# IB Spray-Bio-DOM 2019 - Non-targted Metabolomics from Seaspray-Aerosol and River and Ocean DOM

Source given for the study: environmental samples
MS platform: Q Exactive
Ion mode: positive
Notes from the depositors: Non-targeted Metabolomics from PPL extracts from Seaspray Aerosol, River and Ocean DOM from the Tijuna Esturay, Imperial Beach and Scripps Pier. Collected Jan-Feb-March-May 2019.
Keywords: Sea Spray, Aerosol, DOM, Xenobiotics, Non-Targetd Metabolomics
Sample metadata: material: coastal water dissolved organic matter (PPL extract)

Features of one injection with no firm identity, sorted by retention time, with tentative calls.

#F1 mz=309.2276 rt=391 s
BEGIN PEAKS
m=81.0702;h=531 [C6H9+]
m=85.0650;h=349 [C5H9O+]
m=89.0599;h=999 [C4H9O2+]
m=93.0700;h=495 [C7H9+]
m=95.0494;h=308 [C6H7O+]
m=95.0857;h=615 [C7H11+]
m=101.0963;h=502 [C6H13O+]
m=105.0701;h=434 [C8H9+]
m=107.0856;h=603 [C8H11+]
m=109.0650;h=362 [C7H9O+]
m=109.1014;h=351 [C8H13+]
m=119.0857;h=493 [C9H11+]
m=121.1013;h=422 [C9H13+]
m=123.0806;h=478 [C8H11O+]
m=131.0856;h=404 [C10H11+]
m=133.1013;h=482
m=135.0807;h=320 [C9H11O+]
m=145.1015;h=462 [C11H13+]
m=147.0442;h=427
m=147.1170;h=330 [C11H15+]
m=149.0964;h=401 [C10H13O+]
m=157.1014;h=375 [C12H13+]
m=159.1171;h=393 [C12H15+]
m=161.0965;h=349 [C11H13O+]
m=171.1171;h=431
m=185.1328;h=372
m=189.1278;h=305
m=227.1436;h=318
m=231.1382;h=408
m=245.1542;h=611
m=263.0828;h=547
m=263.1652;h=410
m=273.1492;h=597
m=273.1855;h=675
m=291.1593;h=744
m=291.1961;h=726
END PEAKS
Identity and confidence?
Tentative composition C15H33O6+. Confidence 0.56.

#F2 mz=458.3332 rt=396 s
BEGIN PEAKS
m=87.0443;h=37
m=87.0807;h=37
m=97.0650;h=289 [C6H9O+]
m=101.0963;h=31
m=115.0756;h=999 [C6H11O2+]
m=117.0912;h=51 [C6H13O2+]
m=173.1176;h=102 [C9H17O3+]
m=231.1595;h=87 [C12H23O4+]
END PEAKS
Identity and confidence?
Tentative composition C21H48NO9+. This ion alone may not settle the call. Confidence 0.85.

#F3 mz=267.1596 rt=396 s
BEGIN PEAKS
m=81.0701;h=439 [C6H9+]
m=85.0650;h=219 [C5H9O+]
m=93.0700;h=400 [C7H9+]
m=95.0857;h=439 [C7H11+]
m=99.0442;h=316 [C5H7O2+]
m=105.0336;h=220 [C7H5O+]
m=105.0700;h=362 [C8H9+]
m=107.0856;h=446 [C8H11+]
m=109.0649;h=261 [C7H9O+]
m=109.1014;h=292 [C8H13+]
m=119.0857;h=465 [C9H11+]
m=121.1013;h=429 [C9H13+]
m=123.0805;h=318 [C8H11O+]
m=131.0857;h=257 [C10H11+]
m=133.1013;h=437
m=135.0806;h=258 [C9H11O+]
m=145.1014;h=391 [C11H13+]
m=147.1170;h=436 [C11H15+]
m=149.0964;h=229 [C10H13O+]
m=157.1014;h=319 [C12H13+]
m=161.0963;h=292 [C11H13O+]
m=161.1327;h=436 [C12H17+]
m=171.1171;h=375 [C13H15+ (loss of C2H8O4)]
m=175.1121;h=291 [C12H15O+ (loss of C3H8O3)]
m=175.1483;h=225 [C13H19+ (loss of C2H4O4)]
m=185.1328;h=335 [C14H17+ (loss of CH6O4)]
m=189.1276;h=534 [C13H17O+ (loss of C2H6O3)]
m=191.1066;h=284 [C12H15O2+ (loss of C3H8O2)]
m=203.1434;h=578 [C14H19O+ (loss of CH2O2 + H2O)]
m=207.1381;h=377 [C13H19O2+ (loss of C2H4O2)]
m=221.1541;h=531 [C14H21O2+ (loss of CH2O2)]
m=223.0757;h=788
m=231.1384;h=751 [C15H19O2+ (loss of 2 H2O)]
m=249.1503;h=999
m=249.1866;h=221
m=267.1616;h=329 [C15H23O4+ precursor]
END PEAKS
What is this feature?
Ion formula C15H23O4+; adduct and structure open. Likely class: Prenol lipids. Confidence 1.00.

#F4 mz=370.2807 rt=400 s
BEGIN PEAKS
m=81.0701;h=85 [C6H9+]
m=83.0857;h=76 [C6H11+]
m=85.0651;h=64 [C5H9O+]
m=87.0442;h=184 [C4H7O2+]
m=89.0599;h=999 [C4H9O2+]
m=93.0701;h=72 [C7H9+]
m=95.0492;h=53 [C6H7O+]
m=95.0857;h=164 [C7H11+]
m=99.0442;h=53 [C5H7O2+]
m=101.0599;h=276 [C5H9O2+]
m=101.0963;h=247 [C6H13O+]
m=105.0700;h=56 [C8H9+]
m=107.0857;h=86 [C8H11+]
m=115.0756;h=66 [C6H11O2+]
m=119.0858;h=68 [C9H11+]
m=121.1014;h=62 [C9H13+]
m=123.0804;h=65 [C8H11O+]
m=131.1069;h=120 [C7H15O2+]
m=133.0862;h=135
m=133.1016;h=58
m=145.1018;h=51 [C11H13+]
m=145.1225;h=544 [C8H17O2+]
m=149.0238;h=69
m=159.1170;h=54 [C12H15+]
m=161.0968;h=52 [C11H13O+]
m=184.0645;h=60
m=189.1489;h=140 [C10H21O3+]
m=203.1645;h=69 [C11H23O3+]
m=271.1699;h=74
m=289.1802;h=69
m=299.1649;h=72
m=317.1754;h=150
m=335.1860;h=148
m=352.1580;h=87
m=352.1896;h=76
m=353.2541;h=141 [C17H37O7+ (loss of NH3)]
END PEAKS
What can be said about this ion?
Ion C17H40NO7+, likely [M+NH4]+ of C17H36O7; structure open. Likely class: Organooxygen compounds. This scan alone may not settle the call. Confidence 0.93.

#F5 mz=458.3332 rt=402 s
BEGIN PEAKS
m=87.0443;h=41 [C4H7O2+]
m=87.0806;h=36
m=97.0650;h=279 [C6H9O+]
m=115.0756;h=999 [C6H11O2+]
m=117.0912;h=53 [C6H13O2+]
m=173.1177;h=112 [C9H17O3+]
m=231.1596;h=86 [C12H23O4+]
END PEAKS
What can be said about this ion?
Tentative composition C21H48NO9+. This ion alone may not settle the call. Confidence 0.85.

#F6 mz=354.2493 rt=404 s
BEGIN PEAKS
m=83.0858;h=62 [C6H11+]
m=85.0650;h=38
m=87.0443;h=999 [C4H7O2+]
m=89.0599;h=147 [C4H9O2+]
m=103.0755;h=122 [C5H11O2+]
m=115.0754;h=36
m=117.0912;h=396 [C6H13O2+]
m=131.0705;h=765 [C6H11O3+]
m=131.1068;h=40 [C7H15O2+]
m=133.0862;h=69
m=143.1070;h=36
m=145.0862;h=960 [C7H13O3+]
m=164.0709;h=48 [C9H10NO2+]
m=165.0746;h=52
m=175.1333;h=117 [C9H19O3+]
m=195.1232;h=67 [C8H19O5+]
m=197.1005;h=31
m=203.1274;h=44
m=309.2278;h=46 [C15H33O6+ (loss of CH3NO)]
m=319.1543;h=38
m=336.1931;h=31
m=337.2223;h=100 [C16H33O7+ (loss of NH3)]
m=337.2598;h=58
END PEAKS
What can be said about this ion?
Ion C16H36NO7+, likely [M+NH4]+ of C16H32O7; structure open. Confidence 0.85.

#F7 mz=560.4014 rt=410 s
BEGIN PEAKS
m=87.0443;h=82 [C4H7O2+]
m=89.0599;h=999 [C4H9O2+]
m=103.0756;h=37
m=107.0706;h=31
m=117.0912;h=61 [C6H13O2+]
m=131.0706;h=58 [C6H11O3+]
m=133.0862;h=259
m=177.1125;h=393 [C8H17O4+]
m=235.1545;h=77 [C11H23O5+]
END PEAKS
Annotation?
Ion C26H58NO11+, likely [M+NH4]+ of C26H54O11; structure open. Likely class: Organooxygen compounds. Confidence 0.78.
Chance of each structure for C26H54O11 [M+NH4]+: 0.12 CC(CO)OCC(C)OCC(C)OCC(C)OCC(C)OCC(C)OCCOCCOCCOCCO (in silico); 0.04 CC(O)COC(C)COC(C)COC(C)COC(C)COC(C)COCCOCCOCCOCCO (in silico); 0.84 something else

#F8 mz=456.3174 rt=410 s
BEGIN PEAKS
m=89.0599;h=65 [C4H9O2+]
m=97.0650;h=36
m=103.0756;h=185 [C5H11O2+]
m=115.0756;h=130 [C6H11O2+]
m=117.0549;h=96 [C5H9O3+]
m=117.0912;h=68 [C6H13O2+]
m=131.0706;h=999 [C6H11O3+]
m=133.0861;h=41
m=139.1120;h=60 [C9H15O+]
m=183.1384;h=154 [C11H19O2+]
m=189.1125;h=139 [C9H17O4+]
m=421.2802;h=32
END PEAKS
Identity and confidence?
Ion C21H46NO9+, likely [M+NH4]+ of C21H42O9; structure open. Confidence 0.88.
